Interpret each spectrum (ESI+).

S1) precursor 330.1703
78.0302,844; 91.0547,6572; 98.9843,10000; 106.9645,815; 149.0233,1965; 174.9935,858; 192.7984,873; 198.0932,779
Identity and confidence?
Best ion formula, uncertain: C19H24NO4+. Much of the strong signal is not assigned to this ion. Elutes at 1186 s. Energy setting: 40.

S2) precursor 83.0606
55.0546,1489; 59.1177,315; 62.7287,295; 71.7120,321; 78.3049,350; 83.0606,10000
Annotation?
The ion is C4H7N2+. This scan alone may not settle the call. Elutes at 1185 s. Energy setting: 40.

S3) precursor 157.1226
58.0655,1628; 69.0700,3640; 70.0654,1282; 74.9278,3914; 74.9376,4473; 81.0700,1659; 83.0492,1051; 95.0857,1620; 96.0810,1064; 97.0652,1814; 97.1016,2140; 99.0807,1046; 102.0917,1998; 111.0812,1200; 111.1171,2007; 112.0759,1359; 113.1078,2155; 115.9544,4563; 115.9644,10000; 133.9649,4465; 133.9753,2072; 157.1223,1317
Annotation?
Small ions: 113.1078 C6H13N2+, 112.0759 C6H10NO+, 111.1171 C8H15+, 111.0812 C7H11O+, 102.0917 C5H12NO+, 99.0807 C6H11O+, 97.1016 C7H13+, 97.0652 C6H9O+, 96.0810 C6H10N+, 95.0857 C7H11+, 83.0492 C5H7O+, 81.0700 C6H9+, 69.0700 C5H9+. The spectrum may be mixed. Elutes at 1186 s. Energy setting: 40.

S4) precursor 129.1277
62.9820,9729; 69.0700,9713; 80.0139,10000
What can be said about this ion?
The ion is C8H17O+. The spectrum may be mixed. Elutes at 1186 s. Energy setting: 40.

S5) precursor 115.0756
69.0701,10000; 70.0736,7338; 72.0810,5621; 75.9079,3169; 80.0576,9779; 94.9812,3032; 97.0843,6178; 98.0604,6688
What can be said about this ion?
Ion C6H11O2+, likely [M+H]+ of C6H10O2; structure open. The spectrum may be mixed. Elutes at 1186 s. Energy setting: 40.

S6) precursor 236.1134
55.0211,1360; 96.8769,1528; 146.9884,1854; 159.0657,10000 "C7H11O4+ loss of C2H7NO2"; 219.0481,2225
Annotation?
Tentatively triacetin, CC(=O)OCC(COC(C)=O)OC(C)=O or a related isomer (C9H14O6, [M+NH4]+). Elutes at 1190 s. Energy setting: 40.
Candidates for C9H14O6 [M+NH4]+, with the chance of each: triacetin, CC(=O)OCC(COC(C)=O)OC(C)=O (0.48); other (0.52)

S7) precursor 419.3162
57.0702,3394 "C4H9+"; 71.0858,7974 "C5H11+"; 85.1015,4500 "C6H13+"; 149.0236,10000 "C8H5O3+"; 156.1030,529; 169.0129,465; 214.9286,554; 276.0883,522; 338.2123,443
Which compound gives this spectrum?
Ion C26H43O4+, likely [M+H]+ of C26H42O4; structure open. Likely class: Benzene and substituted derivatives. Elutes at 1189 s. Energy setting: 40.
Candidates for C26H42O4 [M+H]+, with the chance of each: Diisononyl phthalate, CC(C)CCCCCCOC(=O)c1ccccc1C(=O)OCCCCCCC(C)C (0.30); Bis(3,5,5-trimethylhexyl) phthalate, CC(CCOC(=O)c1ccccc1C(=O)OCCC(C)CC(C)(C)C)CC(C)(C)C (0.05); bis(2,4-dimethylheptyl) benzene-1,2-dicarboxylate, CCCC(C)CC(C)COC(=O)c1ccccc1C(=O)OCC(C)CC(C)CCC (0.03); other (0.62)

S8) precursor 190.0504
65.0386,283; 70.0654,442; 98.0603,2224; 116.0709,3906; 121.0286,969 "C7H5O2+ loss of C3H3NO"; 121.0398,301; 149.0237,10000 "C8H5O3+ loss of C2H3N"
Annotation?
Best ion formula, uncertain: C10H8NO3+. The spectrum may be mixed. Elutes at 1189 s. Energy setting: 40.

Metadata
Acquired on: Thermo Q Exactive HF-X Orbitrap
Sample: method: positive ion data-dependent MS/MS; run type: pooled QC; chromatography: HILIC; SeQuant ZIC- pHILIC (150 x 2.1mm,5um); material: Blood (serum)
Dataset: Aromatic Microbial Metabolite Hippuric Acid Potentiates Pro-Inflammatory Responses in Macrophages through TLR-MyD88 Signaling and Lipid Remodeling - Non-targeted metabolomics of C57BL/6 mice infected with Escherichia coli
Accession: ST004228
